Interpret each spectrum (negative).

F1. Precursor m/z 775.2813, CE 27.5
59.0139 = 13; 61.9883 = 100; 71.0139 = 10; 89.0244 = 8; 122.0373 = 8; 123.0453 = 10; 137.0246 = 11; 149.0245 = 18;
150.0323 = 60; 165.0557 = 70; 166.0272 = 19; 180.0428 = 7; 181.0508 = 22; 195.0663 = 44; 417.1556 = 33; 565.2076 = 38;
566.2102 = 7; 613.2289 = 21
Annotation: Ion formula C38H47O17-; adduct and structure open. Likely class: Lignan glycosides. (p = 1.00).
Fragment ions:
- 59.0139: C2H3O2-
- 71.0139: C3H3O2-
- 89.0244: C3H5O3-
- 123.0453: C7H7O2-
- 137.0246: C7H5O3-
- 149.0245: C8H5O3-
- 150.0323: C8H6O3-•
- 165.0557: C9H9O3-
- 166.0272: C8H6O4-•
- 181.0508: C9H9O4-
- 195.0663: C10H11O4-
- 417.1556: C22H25O8-
- 565.2076: C31H33O10-
- 613.2289: C32H37O12-

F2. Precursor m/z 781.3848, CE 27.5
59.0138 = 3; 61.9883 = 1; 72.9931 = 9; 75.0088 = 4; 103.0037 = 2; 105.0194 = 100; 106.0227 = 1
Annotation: By mass alone: 105.0194 C3H5O4-, 72.9931 C2HO3-. Formula: undetermined. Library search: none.

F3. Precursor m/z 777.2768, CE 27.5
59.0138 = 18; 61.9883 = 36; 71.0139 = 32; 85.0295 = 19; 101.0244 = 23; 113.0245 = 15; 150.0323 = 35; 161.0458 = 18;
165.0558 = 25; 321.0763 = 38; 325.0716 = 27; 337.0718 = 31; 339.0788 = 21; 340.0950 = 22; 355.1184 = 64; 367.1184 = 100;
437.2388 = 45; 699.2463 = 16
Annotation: Ion formula C41H45O15-; adduct and structure open.

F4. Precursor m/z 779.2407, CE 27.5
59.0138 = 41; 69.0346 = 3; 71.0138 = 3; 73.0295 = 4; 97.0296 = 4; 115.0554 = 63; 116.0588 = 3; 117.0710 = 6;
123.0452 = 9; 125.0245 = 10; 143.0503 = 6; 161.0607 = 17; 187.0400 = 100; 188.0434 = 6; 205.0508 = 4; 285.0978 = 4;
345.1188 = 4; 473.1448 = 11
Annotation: Tentatively CC(=O)OCC1OC(OC(CC(=O)O)(Cc2ccccc2)C(=O)OCc2ccc(OC3OC(CO)C(O)C(O)C3O)cc2)C(OC(C)=O)C(OC(C)=O)C1O or a related isomer (C36H44O19, [M-H]-). (p = 0.52).
Fragment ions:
- 59.0138: C2H3O2-
- 73.0295: C3H5O2-
- 115.0554: C9H7-
- 117.0710: C9H9-
- 123.0452: C7H7O2-
- 125.0245: C6H5O3-
- 143.0503: C10H7O-
- 161.0607: C10H9O2-
- 187.0400: C11H7O3-
- 285.0978: C13H17O7-

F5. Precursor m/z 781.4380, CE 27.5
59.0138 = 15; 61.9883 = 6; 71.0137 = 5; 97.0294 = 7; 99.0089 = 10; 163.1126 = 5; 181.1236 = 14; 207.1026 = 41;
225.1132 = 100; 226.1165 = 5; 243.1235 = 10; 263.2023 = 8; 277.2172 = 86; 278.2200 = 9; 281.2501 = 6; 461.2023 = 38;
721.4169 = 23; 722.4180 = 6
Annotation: Ion formula probably C41H65O14-. (p = 0.58).
Fragment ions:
- 59.0138: C2H3O2-
- 71.0137: C3H3O2-
- 97.0294: C5H5O2-
- 99.0089: C4H3O3-
- 163.1126: C11H15O-
- 181.1236: C11H17O2-
- 207.1026: C12H15O3-
- 225.1132: C12H17O4-
- 243.1235: C12H19O5-
- 263.2023: C17H27O2-
- 277.2172: C18H29O2-
- 281.2501: C18H33O2-
- 721.4169: C39H61O12- (loss of C2H4O2)

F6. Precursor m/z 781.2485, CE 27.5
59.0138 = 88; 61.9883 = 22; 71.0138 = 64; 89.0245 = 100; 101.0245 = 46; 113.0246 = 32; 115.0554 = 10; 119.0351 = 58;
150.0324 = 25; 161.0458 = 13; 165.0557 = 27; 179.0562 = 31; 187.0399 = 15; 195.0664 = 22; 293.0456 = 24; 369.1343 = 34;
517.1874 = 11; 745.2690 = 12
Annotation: By mass alone: 161.0458 C6H9O5-, 119.0351 C4H7O4-, 115.0554 C9H7-, 113.0246 C5H5O3-, 101.0245 C4H5O3-, 89.0245 C3H5O3-, 71.0138 C3H3O2-, 59.0138 C2H3O2-. Possible markers: 113.0246 (hexuronic acid or hexose fragment), 89.0245 (lactate). Formula: undetermined. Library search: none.

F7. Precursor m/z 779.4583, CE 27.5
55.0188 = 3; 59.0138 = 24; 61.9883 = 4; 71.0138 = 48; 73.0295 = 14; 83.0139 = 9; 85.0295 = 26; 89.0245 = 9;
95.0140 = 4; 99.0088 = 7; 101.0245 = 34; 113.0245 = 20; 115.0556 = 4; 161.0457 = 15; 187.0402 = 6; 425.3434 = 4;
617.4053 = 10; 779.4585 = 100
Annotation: Tentatively CC1(C)CCC2(C)C(O)CC3(C)C(=CCC4C5(C)CCC(OC6OC(C(=O)O)C(O)C(O)C6OC6OC(CO)C(O)C(O)C6O)C(C)(C)C5CCC43C)C2C1 or a related isomer (C42H68O13, [M-H]-). (p = 0.52).
Possible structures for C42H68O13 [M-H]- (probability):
- Azukisaponin I, CC1(C)CC(O)C2(C)CCC3(C)C(=CCC4C5(C)CCC(OC6OC(C(=O)O)C(O)C(O)C6OC6OC(CO)C(O)C(O)C6O)C(C)(C)C5CCC43C)C2C1, p=0.14
- CC1(C)CCC2(C)C(O)CC3(C)C(=CCC4C5(C)CCC(OC6OC(C(=O)O)C(O)C(O)C6OC6OC(CO)C(O)C(O)C6O)C(C)(C)C5CCC43C)C2C1, p=0.07
- other, p=0.79
Fragment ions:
- 55.0188: C3H3O-
- 59.0138: C2H3O2-
- 71.0138: C3H3O2-
- 73.0295: C3H5O2-
- 83.0139: C4H3O2-
- 85.0295: C4H5O2-
- 89.0245: C3H5O3-
- 95.0140: C5H3O2-
- 99.0088: C4H3O3-
- 101.0245: C4H5O3-
- 113.0245: C5H5O3-
- 115.0556: C9H7-
- 161.0457: C6H9O5-
- 187.0402: C11H7O3-
- 425.3434: C29H45O2-
- 779.4585: C42H67O13- precursor

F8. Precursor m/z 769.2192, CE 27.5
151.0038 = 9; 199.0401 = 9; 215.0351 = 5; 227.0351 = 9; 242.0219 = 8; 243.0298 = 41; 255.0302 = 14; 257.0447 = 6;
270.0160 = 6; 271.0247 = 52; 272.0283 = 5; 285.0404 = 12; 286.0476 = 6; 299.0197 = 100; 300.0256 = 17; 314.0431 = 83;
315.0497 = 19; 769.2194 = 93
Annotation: Tentatively COc1cc(-c2oc3cc(O)cc(O)c3c(=O)c2OC2OC(COC3OC(C)C(O)C(O)C3O)C(OC3OC(C)C(O)C(O)C3O)C(O)C2O)ccc1O or a related isomer (C34H42O20, [M-H]-). (p = 0.52).
Possible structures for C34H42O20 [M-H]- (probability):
- Typhaneoside, COc1cc(-c2oc3cc(O)cc(O)c3c(=O)c2OC2OC(COC3OC(C)C(O)C(O)C3O)C(O)C(O)C2OC2OC(C)C(O)C(O)C2O)ccc1O, p=0.30
- COc1cc(-c2oc3cc(O)cc(O)c3c(=O)c2OC2OC(COC3OC(C)C(O)C(O)C3OC3OC(C)C(O)C(O)C3O)C(O)C(O)C2O)ccc1O, p=0.08
- COc1cc(-c2c(OC3OC(COC4OC(C)C(O)C(O)C4O)C(O)C(O)C3OC3OC(C)C(O)C(O)C3O)oc3c(O)cc(O)cc3c2=O)ccc1O, p=0.08
- COc1cc(-c2oc3cc(O)cc(O)c3c(=O)c2OC2OC(COC3OC(C)C(O)C(O)C3O)C(OC3OC(C)C(O)C(O)C3O)C(O)C2O)ccc1O, p=0.06
- COc1cc(-c2oc3cc(O)cc(O)c3c(=O)c2OC2(C3OC(C)C(O)C(O)C3O)OC(COC3OC(C)C(O)C(O)C3O)C(O)C(O)C2O)ccc1O, p=0.06
- other, p=0.42
Fragment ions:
- 199.0401: C12H7O3-
- 215.0351: C12H7O4-
- 227.0351: C13H7O4-
- 243.0298: C13H7O5-
- 285.0404: C15H9O6-
- 314.0431: C16H10O7-•
- 769.2194: C34H41O20- precursor

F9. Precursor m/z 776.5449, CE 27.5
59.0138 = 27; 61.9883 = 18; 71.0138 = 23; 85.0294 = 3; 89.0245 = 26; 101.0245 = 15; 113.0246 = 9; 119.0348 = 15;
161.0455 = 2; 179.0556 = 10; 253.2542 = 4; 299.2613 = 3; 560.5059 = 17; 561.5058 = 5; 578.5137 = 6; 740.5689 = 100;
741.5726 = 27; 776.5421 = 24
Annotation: Losses from the precursor: HCl to 740.5689. By mass alone: 113.0246 C5H5O3-, 101.0245 C4H5O3-, 89.0245 C3H5O3-, 71.0138 C3H3O2-, 59.0138 C2H3O2-. Possible markers: 89.0245 (lactate). Formula: undetermined. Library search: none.

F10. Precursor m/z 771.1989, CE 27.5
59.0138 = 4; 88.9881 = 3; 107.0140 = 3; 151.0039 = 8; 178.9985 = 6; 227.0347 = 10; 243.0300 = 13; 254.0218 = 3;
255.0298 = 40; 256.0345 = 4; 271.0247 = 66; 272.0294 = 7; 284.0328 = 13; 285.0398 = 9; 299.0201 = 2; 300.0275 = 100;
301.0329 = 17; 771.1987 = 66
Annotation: Tentatively CC1OC(OCC2OC(Oc3c(-c4ccc(O)c(O)c4)oc4cc(O)cc(O)c4c3=O)C(O)C(O)C2OC2OC(CO)C(O)C(O)C2O)C(O)C(O)C1O or a related isomer (C33H40O21, [M-H]-). (p = 0.53).
Possible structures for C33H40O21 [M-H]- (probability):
- quercetin-3-O-glc-1-3-rham-1-6-glucoside, CC1OC(OCC2OC(Oc3c(-c4ccc(O)c(O)c4)oc4cc(O)cc(O)c4c3=O)C(O)C(O)C2O)C(O)C(OC2OC(CO)C(O)C(O)C2O)C1O, p=0.19
- Peruvianoside III, CC1OC(OCC2OC(Oc3c(-c4ccc(O)c(O)c4)oc4cc(O)cc(O)c4c3=O)C(OC3OC(CO)C(O)C(O)C3O)C(O)C2O)C(O)C(O)C1O, p=0.17
- Quercetin 3-(2G-rhamnosylgentiobioside), CC1OC(OC2C(Oc3c(-c4ccc(O)c(O)c4)oc4cc(O)cc(O)c4c3=O)OC(COC3OC(CO)C(O)C(O)C3O)C(O)C2O)C(O)C(O)C1O, p=0.07
- CC1OC(OCC2OC(Oc3c(-c4ccc(O)c(O)c4)oc4cc(O)cc(O)c4c3=O)C(O)C(O)C2OC2OC(CO)C(O)C(O)C2O)C(O)C(O)C1O, p=0.03
- other, p=0.54
Fragment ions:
- 227.0347: C13H7O4-
- 243.0300: C13H7O5-
- 284.0328: C15H8O6-•
- 300.0275: C15H8O7-•
- 771.1987: C33H39O21- precursor

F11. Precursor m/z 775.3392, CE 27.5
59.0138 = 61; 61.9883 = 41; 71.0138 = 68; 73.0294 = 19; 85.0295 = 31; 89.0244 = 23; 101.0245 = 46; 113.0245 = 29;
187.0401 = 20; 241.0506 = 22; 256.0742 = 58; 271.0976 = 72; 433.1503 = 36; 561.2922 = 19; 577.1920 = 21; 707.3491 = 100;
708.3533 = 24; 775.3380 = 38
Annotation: Ion formula probably C36H55O18-. (p = 0.81).
Fragment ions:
- 59.0138: C2H3O2-
- 71.0138: C3H3O2-
- 73.0294: C3H5O2-
- 85.0295: C4H5O2-
- 89.0244: C3H5O3-
- 101.0245: C4H5O3-
- 113.0245: C5H5O3-
- 187.0401: C11H7O3-
- 241.0506: C14H9O4-
- 256.0742: C15H12O4-•
- 271.0976: C16H15O4-
- 433.1503: C22H25O9-
- 561.2922: C27H45O12-
- 775.3380: C36H55O18- precursor

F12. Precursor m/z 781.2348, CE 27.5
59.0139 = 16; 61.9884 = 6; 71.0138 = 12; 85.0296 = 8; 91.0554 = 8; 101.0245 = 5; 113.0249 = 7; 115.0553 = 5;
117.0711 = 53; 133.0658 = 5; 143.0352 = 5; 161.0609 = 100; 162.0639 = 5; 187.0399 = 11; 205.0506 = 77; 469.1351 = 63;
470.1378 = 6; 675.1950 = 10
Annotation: By mass alone: 143.0352 C6H7O4-, 117.0711 C9H9-, 115.0553 C9H7-, 113.0249 C5H5O3-, 101.0245 C4H5O3-, 91.0554 C7H7-, 85.0296 C4H5O2-, 71.0138 C3H3O2-, 59.0139 C2H3O2-. Formula: undetermined. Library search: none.

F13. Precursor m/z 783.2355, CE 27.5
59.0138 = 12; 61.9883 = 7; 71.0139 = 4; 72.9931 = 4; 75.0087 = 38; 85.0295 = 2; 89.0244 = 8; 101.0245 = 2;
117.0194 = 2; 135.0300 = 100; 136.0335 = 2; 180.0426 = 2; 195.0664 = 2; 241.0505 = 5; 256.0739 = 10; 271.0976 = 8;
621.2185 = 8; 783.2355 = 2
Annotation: Ion formula probably C35H43O20-. (p = 0.79).
Fragment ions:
- 59.0138: C2H3O2-
- 71.0139: C3H3O2-
- 75.0087: C2H3O3-
- 89.0244: C3H5O3-
- 135.0300: C4H7O5-
- 241.0505: C14H9O4-
- 271.0976: C16H15O4-
- 621.2185: C30H37O14-
- 783.2355: C35H43O20- precursor

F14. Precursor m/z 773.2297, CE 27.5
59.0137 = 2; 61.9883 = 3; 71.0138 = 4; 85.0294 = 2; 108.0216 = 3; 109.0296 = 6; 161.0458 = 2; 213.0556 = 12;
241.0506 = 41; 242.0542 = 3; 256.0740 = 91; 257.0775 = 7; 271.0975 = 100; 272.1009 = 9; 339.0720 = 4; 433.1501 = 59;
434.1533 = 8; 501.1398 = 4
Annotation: Ion formula probably C37H41O18-. (p = 0.51).
Fragment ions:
- 109.0296: C6H5O2-
- 213.0556: C13H9O3-
- 241.0506: C14H9O4-
- 256.0740: C15H12O4-•
- 271.0975: C16H15O4-
- 339.0720: C15H15O9-

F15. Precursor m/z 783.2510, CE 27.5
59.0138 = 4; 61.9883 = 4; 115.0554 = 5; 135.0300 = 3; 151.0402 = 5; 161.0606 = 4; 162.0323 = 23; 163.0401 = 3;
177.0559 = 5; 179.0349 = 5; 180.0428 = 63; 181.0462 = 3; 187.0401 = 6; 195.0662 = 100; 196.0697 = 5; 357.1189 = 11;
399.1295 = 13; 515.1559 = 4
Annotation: Ion formula probably C39H43O17-. (p = 0.68).
Fragment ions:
- 59.0138: C2H3O2-
- 115.0554: C9H7-
- 151.0402: C8H7O3-
- 162.0323: C9H6O3-•
- 177.0559: C10H9O3-
- 179.0349: C9H7O4-
- 180.0428: C9H8O4-•
- 187.0401: C11H7O3-
- 195.0662: C10H11O4-
- 399.1295: C18H23O10-

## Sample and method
Species named by the depositors: Arundina graminifolia
MS platform: Q Exactive
Dataset: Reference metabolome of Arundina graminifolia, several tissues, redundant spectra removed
